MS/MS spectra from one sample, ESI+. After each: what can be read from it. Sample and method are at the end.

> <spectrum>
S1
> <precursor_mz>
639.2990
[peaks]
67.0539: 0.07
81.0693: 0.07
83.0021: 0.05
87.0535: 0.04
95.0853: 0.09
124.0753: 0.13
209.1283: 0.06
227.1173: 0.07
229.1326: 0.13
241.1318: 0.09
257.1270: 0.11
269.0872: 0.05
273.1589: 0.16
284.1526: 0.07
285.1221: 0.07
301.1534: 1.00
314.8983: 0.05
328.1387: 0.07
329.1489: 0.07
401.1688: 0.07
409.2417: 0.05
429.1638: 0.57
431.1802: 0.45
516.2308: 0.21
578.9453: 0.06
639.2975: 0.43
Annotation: By mass alone: 95.0853 C7H11+, 81.0693 C6H9+, 67.0539 C5H7+. No confident formula. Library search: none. tR 365 s.

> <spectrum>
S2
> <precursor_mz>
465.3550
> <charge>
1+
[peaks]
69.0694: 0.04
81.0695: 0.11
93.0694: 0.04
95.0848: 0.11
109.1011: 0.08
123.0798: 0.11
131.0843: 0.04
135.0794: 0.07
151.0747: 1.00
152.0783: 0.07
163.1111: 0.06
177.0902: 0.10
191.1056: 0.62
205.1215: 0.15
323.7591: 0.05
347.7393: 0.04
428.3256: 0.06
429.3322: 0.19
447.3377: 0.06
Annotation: Ion C28H49O5+, likely [M+H]+ of C28H48O5; structure open. Likely class: Prenol lipids. (p = 0.88). tR 430 s.
Ranked candidates for C28H48O5 [M+H]+: Cc1c(O)cc2c(c1C)OC(C)(CCCC(C)CCCC(C)(O)CCC(O)C(C)(C)O)CC2 (in silico) 13% | Cc1cc(O)c(C)c(CCC(C)(O)CCCC(C)CCCC(C)CCCC(C)C(=O)O)c1O (in silico) 3% | something else 84%
Peak formulas, by exact mass: 81.0695: C6H9+ | 93.0694: C7H9+ | 95.0848: C7H11+ | 109.1011: C8H13+ | 123.0798: C8H11O+ | 135.0794: C9H11O+ | 151.0747: C9H11O2+ | 163.1111: C11H15O+ | 177.0902: C11H13O2+ | 191.1056: C12H15O2+ | 205.1215: C13H17O2+ | 429.3322: C28H45O3+ loss of 2 H2O

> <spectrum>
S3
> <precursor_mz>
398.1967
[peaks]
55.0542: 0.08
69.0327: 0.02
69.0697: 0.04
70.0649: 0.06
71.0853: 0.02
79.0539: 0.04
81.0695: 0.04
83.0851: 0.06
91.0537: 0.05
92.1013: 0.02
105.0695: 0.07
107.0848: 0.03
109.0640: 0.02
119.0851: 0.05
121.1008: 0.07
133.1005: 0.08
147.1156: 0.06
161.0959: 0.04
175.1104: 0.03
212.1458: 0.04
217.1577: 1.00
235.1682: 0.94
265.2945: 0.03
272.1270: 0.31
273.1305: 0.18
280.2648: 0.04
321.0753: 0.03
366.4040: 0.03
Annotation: Ion formula probably C20H32NO5S+. (p = 0.53). tR 361 s.
Peak formulas, by exact mass: 55.0542: C4H7+ | 70.0649: C4H8N+ | 79.0539: C6H7+ | 81.0695: C6H9+ | 83.0851: C6H11+ | 91.0537: C7H7+ | 105.0695: C8H9+ | 119.0851: C9H11+ | 121.1008: C9H13+ | 133.1005: C10H13+ | 147.1156: C11H15+ | 161.0959: C11H13O+ | 217.1577: C15H21O+ loss of C5H11NO4S | 235.1682: C15H23O2+ loss of C5H9NO3S | 273.1305: C17H21OS+ loss of C3H11NO4

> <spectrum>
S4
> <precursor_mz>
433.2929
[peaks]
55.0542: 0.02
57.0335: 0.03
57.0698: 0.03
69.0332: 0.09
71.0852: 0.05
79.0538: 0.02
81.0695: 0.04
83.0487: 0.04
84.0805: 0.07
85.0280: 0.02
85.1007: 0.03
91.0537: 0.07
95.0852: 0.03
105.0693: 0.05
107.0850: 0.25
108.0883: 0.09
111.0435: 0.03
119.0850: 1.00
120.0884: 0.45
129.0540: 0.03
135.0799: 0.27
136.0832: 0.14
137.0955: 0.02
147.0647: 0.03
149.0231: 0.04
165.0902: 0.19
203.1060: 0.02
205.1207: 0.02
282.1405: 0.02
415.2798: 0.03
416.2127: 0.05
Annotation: Ion formula probably C26H41O5+. A better scan would help confirm this. (p = 0.83). tR 405 s.
Peak formulas, by exact mass: 69.0332: C4H5O+ | 71.0852: C5H11+ | 91.0537: C7H7+ | 105.0693: C8H9+ | 107.0850: C8H11+ | 119.0850: C9H11+ | 135.0799: C9H11O+ | 149.0231: C8H5O3+ | 165.0902: C10H13O2+

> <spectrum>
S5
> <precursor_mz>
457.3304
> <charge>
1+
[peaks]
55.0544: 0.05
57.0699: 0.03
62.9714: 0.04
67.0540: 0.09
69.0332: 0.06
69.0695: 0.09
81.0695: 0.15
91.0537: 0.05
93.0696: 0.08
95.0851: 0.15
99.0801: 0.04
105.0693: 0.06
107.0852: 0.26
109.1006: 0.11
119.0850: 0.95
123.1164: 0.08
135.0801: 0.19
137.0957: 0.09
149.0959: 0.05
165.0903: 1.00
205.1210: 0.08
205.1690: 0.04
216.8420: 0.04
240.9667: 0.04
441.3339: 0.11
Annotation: Ion formula probably C29H45O4+. Likely class: Prenol lipids. (p = 0.82). tR 418 s.
Ranked candidates for C29H44O4 [M+H]+: CC(=CCCC(C)=CCCC1(C)CCc2c(C)c(O)c(C)c(C)c2O1)CCC=C(CO)CO 13% | CC(=CCCC1(C)CCc2c(C)c(O)c(C)c(C)c2O1)CCC=C(C)CCCC(C)C(=O)O (in silico) 7% | something else 80%
Peak formulas, by exact mass: 55.0544: C4H7+ | 67.0540: C5H7+ | 69.0332: C4H5O+ | 69.0695: C5H9+ | 81.0695: C6H9+ | 91.0537: C7H7+ | 93.0696: C7H9+ | 95.0851: C7H11+ | 99.0801: C6H11O+ | 105.0693: C8H9+ | 107.0852: C8H11+ | 109.1006: C8H13+ | 119.0850: C9H11+ | 123.1164: C9H15+ | 135.0801: C9H11O+ | 137.0957: C9H13O+ | 149.0959: C10H13O+ | 165.0903: C10H13O2+ | 205.1210: C13H17O2+

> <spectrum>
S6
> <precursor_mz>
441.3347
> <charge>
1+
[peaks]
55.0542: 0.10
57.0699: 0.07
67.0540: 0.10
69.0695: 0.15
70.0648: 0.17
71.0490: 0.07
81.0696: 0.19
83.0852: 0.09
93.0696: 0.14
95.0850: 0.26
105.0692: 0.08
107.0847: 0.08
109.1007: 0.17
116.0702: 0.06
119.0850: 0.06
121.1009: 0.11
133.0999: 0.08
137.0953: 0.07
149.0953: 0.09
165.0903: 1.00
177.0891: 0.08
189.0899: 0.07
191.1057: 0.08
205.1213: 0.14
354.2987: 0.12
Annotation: By mass alone: 133.0999 C10H13+, 121.1009 C9H13+, 119.0850 C9H11+, 116.0702 C5H10NO2+, 109.1007 C8H13+, 107.0847 C8H11+, 105.0692 C8H9+, 95.0850 C7H11+, 93.0696 C7H9+, 83.0852 C6H11+, 81.0696 C6H9+, 70.0648 C4H8N+, 69.0695 C5H9+, 67.0540 C5H7+, 57.0699 C4H9+, 55.0542 C4H7+. Often a marker: 70.0648 (proline immonium); isomers are possible. No confident formula. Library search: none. tR 414 s.

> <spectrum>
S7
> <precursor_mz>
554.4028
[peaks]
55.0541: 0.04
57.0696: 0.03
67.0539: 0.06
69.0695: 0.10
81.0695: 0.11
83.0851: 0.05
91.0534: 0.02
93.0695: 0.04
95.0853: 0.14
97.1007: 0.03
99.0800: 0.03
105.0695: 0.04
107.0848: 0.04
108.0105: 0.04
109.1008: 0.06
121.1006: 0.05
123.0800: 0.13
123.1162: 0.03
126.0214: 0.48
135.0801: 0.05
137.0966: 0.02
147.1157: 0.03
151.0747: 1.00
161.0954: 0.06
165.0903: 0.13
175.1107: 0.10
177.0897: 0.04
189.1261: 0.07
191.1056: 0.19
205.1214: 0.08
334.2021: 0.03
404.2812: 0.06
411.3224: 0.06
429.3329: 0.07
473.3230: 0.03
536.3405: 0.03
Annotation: By mass alone: 109.1008 C8H13+, 95.0853 C7H11+, 81.0695 C6H9+, 69.0695 C5H9+, 67.0539 C5H7+. No confident formula. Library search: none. tR 391 s.

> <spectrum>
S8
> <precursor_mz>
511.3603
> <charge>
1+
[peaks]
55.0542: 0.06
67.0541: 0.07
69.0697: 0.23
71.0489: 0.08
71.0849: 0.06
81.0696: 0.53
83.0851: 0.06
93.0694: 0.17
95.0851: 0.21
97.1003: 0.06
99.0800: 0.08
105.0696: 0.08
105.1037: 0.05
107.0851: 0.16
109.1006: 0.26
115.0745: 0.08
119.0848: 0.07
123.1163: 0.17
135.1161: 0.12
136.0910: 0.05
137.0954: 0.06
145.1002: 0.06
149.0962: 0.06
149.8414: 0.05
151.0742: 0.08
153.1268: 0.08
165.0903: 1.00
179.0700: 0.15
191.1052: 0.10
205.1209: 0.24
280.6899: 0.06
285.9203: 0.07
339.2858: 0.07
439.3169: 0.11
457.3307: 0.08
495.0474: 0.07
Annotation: Ion C29H51O7+, likely [M+H]+ of C29H50O7; structure open. (p = 0.75). tR 378 s.
Ranked candidates for C29H50O7 [M+H]+: CC1=C(C)C(=O)C(CCC(C)(O)CCCC(C)(O)CCCC(C)(O)CCC(O)C(C)(C)O)=C(C)C1=O (in silico) 12% | something else 88%
Peak formulas, by exact mass: 55.0542: C4H7+ | 67.0541: C5H7+ | 69.0697: C5H9+ | 71.0489: C4H7O+ | 71.0849: C5H11+ | 81.0696: C6H9+ | 83.0851: C6H11+ | 93.0694: C7H9+ | 95.0851: C7H11+ | 97.1003: C7H13+ | 99.0800: C6H11O+ | 105.0696: C8H9+ | 107.0851: C8H11+ | 109.1006: C8H13+ | 115.0745: C6H11O2+ | 119.0848: C9H11+ | 123.1163: C9H15+ | 135.1161: C10H15+ | 137.0954: C9H13O+ | 145.1002: C11H13+ | 149.0962: C10H13O+ | 151.0742: C9H11O2+ | 153.1268: C10H17O+ | 165.0903: C10H13O2+ | 179.0700: C10H11O3+ | 191.1052: C12H15O2+ | 205.1209: C13H17O2+ | 339.2858: C21H39O3+ loss of C8H12O4 | 439.3169: C29H43O3+ loss of H8O4 | 457.3307: C29H45O4+ loss of 3 H2O

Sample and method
Organism or sample type: Mus musculus
Mass spectrometer: Q Exactive
Study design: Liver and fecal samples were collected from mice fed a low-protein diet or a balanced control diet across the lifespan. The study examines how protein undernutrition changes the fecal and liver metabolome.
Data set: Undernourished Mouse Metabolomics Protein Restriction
